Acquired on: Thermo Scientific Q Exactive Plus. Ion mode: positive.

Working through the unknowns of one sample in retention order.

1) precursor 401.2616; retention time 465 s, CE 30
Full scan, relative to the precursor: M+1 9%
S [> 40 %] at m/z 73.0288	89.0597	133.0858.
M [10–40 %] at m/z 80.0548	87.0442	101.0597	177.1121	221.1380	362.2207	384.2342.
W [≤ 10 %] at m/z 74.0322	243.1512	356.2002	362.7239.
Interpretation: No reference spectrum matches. No formula scored well. Losses from the precursor: NH3 to 384.2342. By mass alone: 101.0597 C5H9O2+, 89.0597 C4H9O2+, 87.0442 C4H7O2+, 73.0288 C3H5O2+. Commonly read as 89.0597 (polyethylene glycol unit), though other structures fit.

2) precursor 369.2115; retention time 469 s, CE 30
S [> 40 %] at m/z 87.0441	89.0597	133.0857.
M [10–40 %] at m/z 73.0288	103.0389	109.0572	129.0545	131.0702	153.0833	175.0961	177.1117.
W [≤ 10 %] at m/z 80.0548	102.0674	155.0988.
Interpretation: Likely magnesium adduct ion: MgC15H36NO5Cl+. Estimated probability 0.52. The spectrum may be mixed.

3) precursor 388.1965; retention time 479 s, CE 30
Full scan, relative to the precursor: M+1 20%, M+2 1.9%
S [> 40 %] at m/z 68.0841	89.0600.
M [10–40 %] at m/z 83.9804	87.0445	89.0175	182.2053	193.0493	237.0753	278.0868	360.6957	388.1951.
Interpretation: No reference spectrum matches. No formula scored well. By mass alone: 89.0600 C4H9O2+, 87.0445 C4H7O2+. Commonly read as 89.0600 (polyethylene glycol unit), though other structures fit.

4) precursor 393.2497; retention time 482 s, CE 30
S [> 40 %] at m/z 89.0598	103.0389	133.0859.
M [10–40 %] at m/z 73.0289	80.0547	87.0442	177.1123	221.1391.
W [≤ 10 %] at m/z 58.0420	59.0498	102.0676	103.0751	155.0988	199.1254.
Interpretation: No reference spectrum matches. Ranked ion formulas (unconfirmed): C20H33N4O4+ (score 0.56, explains 76%); C19H37O8+ (score 0.13, explains 76%). The first would be C20H32N4O4 as [M+H]+. Assuming C20H33N4O4+: peaks explained: 103.0389 C4H7O3+, 87.0442 C4H7O2+, 73.0289 C3H5O2+. The spectrum may be mixed.

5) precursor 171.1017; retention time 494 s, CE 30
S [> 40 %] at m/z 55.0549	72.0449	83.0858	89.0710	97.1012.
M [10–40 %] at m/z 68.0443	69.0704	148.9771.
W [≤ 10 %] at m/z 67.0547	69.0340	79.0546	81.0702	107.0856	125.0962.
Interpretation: Fragments: 97.1012 C7H13+, 83.0858 C6H11+, 69.0704 C5H9+, 55.0549 C4H7+. Composition C9H15O3+; not identified further. The spectrum may be mixed.

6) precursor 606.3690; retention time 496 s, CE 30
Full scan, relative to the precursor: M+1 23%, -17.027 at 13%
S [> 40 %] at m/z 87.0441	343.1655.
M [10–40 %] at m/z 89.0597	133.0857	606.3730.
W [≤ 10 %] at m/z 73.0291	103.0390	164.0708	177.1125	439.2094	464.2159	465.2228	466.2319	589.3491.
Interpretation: Ion C26H56NO14+, likely [M+NH4]+ of C26H52O14; structure open. Class: Carboxylic acids and derivatives. This scan alone may not settle the call. Estimated probability 0.93.
Chance of each structure for C26H52O14 [M+NH4]+: CC(=O)OCCOCCOCCOCCOCCOCCOCCOCCOCCOCCOCCOCCO (in silico), p=0.21; not listed, p=0.79

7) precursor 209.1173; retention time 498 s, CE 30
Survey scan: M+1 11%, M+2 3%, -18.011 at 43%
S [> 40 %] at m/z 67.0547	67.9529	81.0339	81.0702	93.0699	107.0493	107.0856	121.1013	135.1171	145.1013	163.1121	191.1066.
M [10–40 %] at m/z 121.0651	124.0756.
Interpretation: Peaks explained: 163.1121 C11H15O+, 107.0493 C7H7O+, 81.0339 C5H5O+. Composition C12H17O3+; not identified further. Estimated probability 1.00.

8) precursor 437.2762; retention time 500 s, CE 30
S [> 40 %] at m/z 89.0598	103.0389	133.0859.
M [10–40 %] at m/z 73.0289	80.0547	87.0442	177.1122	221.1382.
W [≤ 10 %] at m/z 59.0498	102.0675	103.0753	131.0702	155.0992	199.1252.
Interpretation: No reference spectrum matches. Ranked ion formulas (unconfirmed): C22H37N4O5+ (score 0.41, explains 77%); C21H41O9+ (score 0.08, explains 77%). By mass alone: 103.0389 C4H7O3+, 89.0598 C4H9O2+, 87.0442 C4H7O2+, 73.0289 C3H5O2+, 59.0498 C3H7O+. Commonly read as 89.0598 (polyethylene glycol unit), though other structures fit. The spectrum may be mixed.

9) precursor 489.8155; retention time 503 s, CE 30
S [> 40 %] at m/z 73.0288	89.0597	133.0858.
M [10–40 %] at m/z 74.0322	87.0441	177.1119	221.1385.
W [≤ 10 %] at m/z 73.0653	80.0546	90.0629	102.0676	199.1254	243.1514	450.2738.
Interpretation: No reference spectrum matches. No formula scored well. By mass alone: 89.0597 C4H9O2+, 87.0441 C4H7O2+, 73.0288 C3H5O2+. Commonly read as 89.0597 (polyethylene glycol unit), though other structures fit. The spectrum may be mixed.

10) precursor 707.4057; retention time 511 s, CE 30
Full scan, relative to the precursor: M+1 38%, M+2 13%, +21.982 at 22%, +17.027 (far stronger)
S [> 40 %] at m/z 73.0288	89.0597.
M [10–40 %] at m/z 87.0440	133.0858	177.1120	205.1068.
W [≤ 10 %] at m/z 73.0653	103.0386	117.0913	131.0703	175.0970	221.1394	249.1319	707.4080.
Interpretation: Fragment formulas: 205.1068 C9H17O5+, 177.1120 C8H17O4+, 103.0386 C4H7O3+, 89.0597 C4H9O2+, 87.0440 C4H7O2+, 73.0288 C3H5O2+. Best ion formula, uncertain: C31H63O17+. Estimated probability 0.69.
Chance of each structure for C31H62O17 [M+H]+: O=COCCOCCOCCOCCOCCOCCOCCOCCOCCOCCOCCOCCOCCOCCOCCO (in silico), p=0.11; O=C(O)CCOCCOCCOCCOCCOCCOCCOCCOCCOCCOCCOCCOCCOCCOCCO, p=0.09; COC(=O)COCCOCCOCCOCCOCCOCCOCCOCCOCCOCCOCCOCCOCCOCCO, p=0.04; not listed, p=0.76

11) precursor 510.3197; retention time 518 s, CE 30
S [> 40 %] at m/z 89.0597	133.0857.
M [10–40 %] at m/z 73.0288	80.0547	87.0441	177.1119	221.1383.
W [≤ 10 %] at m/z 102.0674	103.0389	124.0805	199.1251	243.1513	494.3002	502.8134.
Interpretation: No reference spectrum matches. No formula scored well. By mass alone: 89.0597 C4H9O2+, 87.0441 C4H7O2+, 73.0288 C3H5O2+. Commonly read as 89.0597 (polyethylene glycol unit), though other structures fit. The spectrum may be mixed.

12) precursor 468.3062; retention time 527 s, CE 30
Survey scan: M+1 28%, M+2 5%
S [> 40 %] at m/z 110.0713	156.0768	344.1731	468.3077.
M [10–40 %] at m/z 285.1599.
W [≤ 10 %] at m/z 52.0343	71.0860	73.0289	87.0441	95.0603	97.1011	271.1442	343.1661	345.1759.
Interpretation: Ion C24H42N3O6+, likely [M+H]+ of C24H41N3O6; structure open. This scan alone may not settle the call. Estimated probability 0.89.

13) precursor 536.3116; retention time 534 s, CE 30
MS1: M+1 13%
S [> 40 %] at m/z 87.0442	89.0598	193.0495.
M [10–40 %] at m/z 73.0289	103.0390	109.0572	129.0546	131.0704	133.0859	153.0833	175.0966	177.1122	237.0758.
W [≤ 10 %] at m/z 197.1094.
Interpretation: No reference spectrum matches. No formula scored well. By mass alone: 131.0704 C6H11O3+, 129.0546 C6H9O3+, 89.0598 C4H9O2+, 87.0442 C4H7O2+, 73.0289 C3H5O2+. Commonly read as 89.0598 (polyethylene glycol unit), though other structures fit.

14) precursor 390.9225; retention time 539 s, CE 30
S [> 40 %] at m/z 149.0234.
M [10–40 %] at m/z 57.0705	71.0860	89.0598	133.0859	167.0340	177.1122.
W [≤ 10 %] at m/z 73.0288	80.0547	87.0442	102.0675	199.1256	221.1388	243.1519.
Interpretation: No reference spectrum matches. No formula scored well. By mass alone: 89.0598 C4H9O2+, 87.0442 C4H7O2+, 73.0288 C3H5O2+, 71.0860 C5H11+, 57.0705 C4H9+. Commonly read as 89.0598 (polyethylene glycol unit), though other structures fit. The spectrum may be mixed.

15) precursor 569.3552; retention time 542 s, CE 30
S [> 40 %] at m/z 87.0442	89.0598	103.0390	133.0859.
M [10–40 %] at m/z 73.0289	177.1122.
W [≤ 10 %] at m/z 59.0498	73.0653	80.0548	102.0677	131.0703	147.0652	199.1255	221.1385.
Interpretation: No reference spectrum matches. No formula scored well. By mass alone: 131.0703 C6H11O3+, 103.0390 C4H7O3+, 89.0598 C4H9O2+, 87.0442 C4H7O2+, 73.0289 C3H5O2+. Commonly read as 89.0598 (polyethylene glycol unit), though other structures fit. The spectrum may be mixed.
